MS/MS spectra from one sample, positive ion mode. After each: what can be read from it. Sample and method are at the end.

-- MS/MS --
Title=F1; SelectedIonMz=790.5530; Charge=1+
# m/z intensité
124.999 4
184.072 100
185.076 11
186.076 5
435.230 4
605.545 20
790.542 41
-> Ion C42H81NO10P+, likely [M+H]+ of C42H80NO10P; structure open. Class: Glycerophospholipids. Estimated probability 0.90. Elutes at 21.5 min.
Annotated peaks: 184.072: C5H15NO4P+ | 605.545: C39H73O4+

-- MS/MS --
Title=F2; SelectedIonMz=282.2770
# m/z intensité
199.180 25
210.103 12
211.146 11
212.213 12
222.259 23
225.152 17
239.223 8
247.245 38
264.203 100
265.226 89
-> Best ion formula, uncertain: C18H36NO+. Much of the strong signal is not assigned to this ion. Elutes at 21.5 min.

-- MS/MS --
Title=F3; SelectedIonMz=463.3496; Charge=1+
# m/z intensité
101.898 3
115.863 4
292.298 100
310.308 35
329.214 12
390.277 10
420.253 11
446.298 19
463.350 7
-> Candidate ion formulas, none certain: C27H47N2O4+, score 0.27. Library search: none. Elutes at 21.7 min.

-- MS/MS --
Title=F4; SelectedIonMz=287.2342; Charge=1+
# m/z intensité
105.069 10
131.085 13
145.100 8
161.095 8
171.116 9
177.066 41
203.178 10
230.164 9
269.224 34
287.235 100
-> Composition C20H31O+; not identified further. Estimated probability 1.00. Elutes at 21.8 min.
Annotated peaks: 105.069: C8H9+ | 131.085: C10H11+ | 145.100: C11H13+ | 161.095: C11H13O+ | 171.116: C13H15+ | 203.178: C15H23+ (loss of C5H8O) | 269.224: C20H29+ (loss of H2O) | 287.235: C20H31O+ (precursor)

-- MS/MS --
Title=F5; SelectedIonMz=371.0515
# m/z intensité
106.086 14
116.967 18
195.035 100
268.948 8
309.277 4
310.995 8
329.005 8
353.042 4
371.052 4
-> Reads as metal adduct ion. Estimated probability 0.78. Elutes at 21.9 min.

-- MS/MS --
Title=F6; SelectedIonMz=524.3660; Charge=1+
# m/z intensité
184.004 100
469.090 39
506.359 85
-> Best ion formula, uncertain: C26H55NO7P+. Another ion of the same compound would help confirm this. Elutes at 22.2 min.

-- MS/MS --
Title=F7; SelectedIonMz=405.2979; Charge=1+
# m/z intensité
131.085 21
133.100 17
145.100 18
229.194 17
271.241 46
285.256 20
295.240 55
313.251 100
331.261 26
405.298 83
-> Ion C25H41O4+, likely [M+H]+ of C25H40O4; structure open. Estimated probability 0.89. Elutes at 22.9 min.
Annotated peaks: 131.085: C10H11+ | 133.100: C10H13+ | 145.100: C11H13+ | 229.194: C17H25+ | 271.241: C20H31+ | 285.256: C21H33+ | 295.240: C22H31+ | 313.251: C22H33O+ (loss of C3H8O3) | 331.261: C22H35O2+ (loss of C3H6O2) | 405.298: C25H41O4+ (precursor)

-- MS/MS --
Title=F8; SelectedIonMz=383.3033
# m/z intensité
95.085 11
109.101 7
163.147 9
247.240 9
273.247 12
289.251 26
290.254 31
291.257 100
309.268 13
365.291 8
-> Fragments with one fitting formula: 163.147 C12H19+, 109.101 C8H13+, 95.085 C7H11+. No confident formula. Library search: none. Elutes at 23.0 min.

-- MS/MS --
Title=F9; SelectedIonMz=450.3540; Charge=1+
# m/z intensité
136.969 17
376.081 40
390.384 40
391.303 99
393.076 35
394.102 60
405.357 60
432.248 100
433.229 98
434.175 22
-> Best ion formula, uncertain: C27H48NO4+. Much of the strong signal is not assigned to this ion. Elutes at 23.1 min.

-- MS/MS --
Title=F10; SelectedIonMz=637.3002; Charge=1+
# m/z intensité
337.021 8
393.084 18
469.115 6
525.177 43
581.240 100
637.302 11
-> Neutral losses: C4H8 to 581.240. Candidate ion formulas, none certain: C27H50NaO15+, score 0.40. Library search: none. Elutes at 23.2 min.

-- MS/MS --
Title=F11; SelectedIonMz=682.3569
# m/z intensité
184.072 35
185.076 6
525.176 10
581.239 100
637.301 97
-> Neutral losses: C2H7N to 637.301. Candidate ion formulas, none certain: C35H56NO10S+, score 0.10. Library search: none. Elutes at 23.9 min.

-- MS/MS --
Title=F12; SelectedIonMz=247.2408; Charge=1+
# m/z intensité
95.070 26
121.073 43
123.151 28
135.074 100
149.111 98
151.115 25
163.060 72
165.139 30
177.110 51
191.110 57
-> Composition C18H31+; not identified further. A better scan would help confirm this. Much of the strong signal is not assigned to this ion. Elutes at 24.1 min.

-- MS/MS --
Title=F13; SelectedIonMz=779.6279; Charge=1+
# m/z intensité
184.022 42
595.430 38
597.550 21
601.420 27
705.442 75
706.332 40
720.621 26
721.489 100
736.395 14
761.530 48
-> No confident formula. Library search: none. Elutes at 24.5 min.

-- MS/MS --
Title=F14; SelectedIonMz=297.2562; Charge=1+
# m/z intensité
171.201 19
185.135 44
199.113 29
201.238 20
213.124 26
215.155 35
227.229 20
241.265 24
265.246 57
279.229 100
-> No confident formula. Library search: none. Elutes at 24.5 min.

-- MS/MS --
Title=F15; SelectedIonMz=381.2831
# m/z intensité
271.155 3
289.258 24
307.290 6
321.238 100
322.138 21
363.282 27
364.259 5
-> Candidate ion formulas, none certain: C20H37N4O3+, score 0.80. Top candidate: [M+H]+ of C20H36N4O3. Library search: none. Elutes at 24.8 min.

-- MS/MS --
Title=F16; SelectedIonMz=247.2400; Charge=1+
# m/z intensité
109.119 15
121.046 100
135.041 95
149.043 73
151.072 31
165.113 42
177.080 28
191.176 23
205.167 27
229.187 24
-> Composition C18H31+; not identified further. A better scan would help confirm this. Much of the strong signal is not assigned to this ion. Elutes at 25.2 min.

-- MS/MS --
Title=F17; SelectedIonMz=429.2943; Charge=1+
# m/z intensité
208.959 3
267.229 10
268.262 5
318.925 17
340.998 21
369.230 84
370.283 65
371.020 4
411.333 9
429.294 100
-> Composition C25H42NaO4+; not identified further. Another ion of the same compound would help confirm this. Elutes at 25.3 min.

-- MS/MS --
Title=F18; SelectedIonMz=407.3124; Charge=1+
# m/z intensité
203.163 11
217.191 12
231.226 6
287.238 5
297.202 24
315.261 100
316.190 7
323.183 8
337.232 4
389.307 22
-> Best ion formula, uncertain: C25H43O4+. Much of the strong signal is not assigned to this ion. Elutes at 25.3 min.

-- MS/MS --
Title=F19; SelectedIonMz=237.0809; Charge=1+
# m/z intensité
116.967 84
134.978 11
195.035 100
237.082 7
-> Likely calcium adduct ion: CaC8H21O3S+. Estimated probability 0.93. Elutes at 25.3 min.

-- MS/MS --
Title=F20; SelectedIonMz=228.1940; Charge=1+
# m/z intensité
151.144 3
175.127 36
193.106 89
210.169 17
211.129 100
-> Composition C13H26NO2+; not identified further. A better scan would help confirm this. Much of the strong signal is not assigned to this ion. Elutes at 25.7 min.

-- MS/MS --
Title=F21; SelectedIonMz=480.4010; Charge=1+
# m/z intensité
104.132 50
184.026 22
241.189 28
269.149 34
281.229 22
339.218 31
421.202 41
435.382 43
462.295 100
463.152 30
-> Best ion formula, uncertain: C29H54NO4+. Elutes at 25.8 min.

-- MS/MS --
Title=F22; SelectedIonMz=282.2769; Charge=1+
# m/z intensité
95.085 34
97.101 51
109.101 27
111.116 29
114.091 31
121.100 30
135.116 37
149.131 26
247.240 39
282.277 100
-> A weak lead: FA 18:1 amide, C18H35NO, [M+H]+. Estimated probability 0.62. Elutes at 25.9 min.
Annotated peaks: 95.085: C7H11+ | 97.101: C7H13+ | 109.101: C8H13+ | 111.116: C8H15+ | 114.091: C6H12NO+ | 121.100: C9H13+ | 135.116: C10H15+ | 149.131: C11H17+ | 247.240: C18H31+ (loss of H2O + NH3) | 282.277: C18H36NO+ (precursor)

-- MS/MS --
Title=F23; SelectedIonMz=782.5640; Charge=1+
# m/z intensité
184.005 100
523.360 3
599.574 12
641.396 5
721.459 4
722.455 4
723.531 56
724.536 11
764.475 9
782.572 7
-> Best ion formula, uncertain: C44H81NO8P+. Estimated probability 0.66. Elutes at 26.0 min.
Annotated peaks: 599.574: C41H75O2+ | 723.531: C42H76O7P+ (loss of C2H5NO) | 782.572: C44H81NO8P+ (precursor)

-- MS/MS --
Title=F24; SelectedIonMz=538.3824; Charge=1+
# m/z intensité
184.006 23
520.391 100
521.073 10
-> Best ion formula, uncertain: C27H57NO7P+. Much of the strong signal is not assigned to this ion. Elutes at 26.0 min.

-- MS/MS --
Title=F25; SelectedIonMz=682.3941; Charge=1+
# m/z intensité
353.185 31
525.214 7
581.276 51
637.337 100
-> Neutral losses: C2H7N to 637.337. No confident formula. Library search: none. Elutes at 26.2 min.

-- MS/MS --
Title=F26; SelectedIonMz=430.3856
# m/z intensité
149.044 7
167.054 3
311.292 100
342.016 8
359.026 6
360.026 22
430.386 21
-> Candidate ion formulas, none certain: C25H52NO4+, score 0.13. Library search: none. Elutes at 26.4 min.

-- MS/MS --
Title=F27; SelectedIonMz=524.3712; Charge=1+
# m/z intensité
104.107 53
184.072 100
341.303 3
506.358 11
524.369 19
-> Candidate ion formulas, none certain: C33H50NO4+, score 0.58. Top candidate: [M+H]+ of C33H49NO4. Assuming C33H50NO4+: main product ions: 506.358 C33H48NO3+, 104.107 C5H14NO+. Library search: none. Elutes at 26.5 min.

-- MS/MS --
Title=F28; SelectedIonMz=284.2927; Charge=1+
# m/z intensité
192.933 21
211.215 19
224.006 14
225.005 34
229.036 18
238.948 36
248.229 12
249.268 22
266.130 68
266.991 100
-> Best ion formula, uncertain: C18H38NO+. Much of the strong signal is not assigned to this ion. Elutes at 26.7 min.

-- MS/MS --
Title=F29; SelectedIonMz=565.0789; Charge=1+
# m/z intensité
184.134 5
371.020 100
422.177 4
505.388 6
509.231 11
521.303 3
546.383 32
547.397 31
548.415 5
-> Best ion formula, uncertain: C16H27N2O16P2+. A better scan would help confirm this. Elutes at 27.0 min.

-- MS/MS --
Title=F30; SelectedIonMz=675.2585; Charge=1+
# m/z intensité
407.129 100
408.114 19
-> Candidate ion formulas, none certain: C32H44NaO14+, score 0.09. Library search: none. Elutes at 27.5 min.

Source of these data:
Species: Mus musculus
Strain: C57BL/6J
Material: lung
Method: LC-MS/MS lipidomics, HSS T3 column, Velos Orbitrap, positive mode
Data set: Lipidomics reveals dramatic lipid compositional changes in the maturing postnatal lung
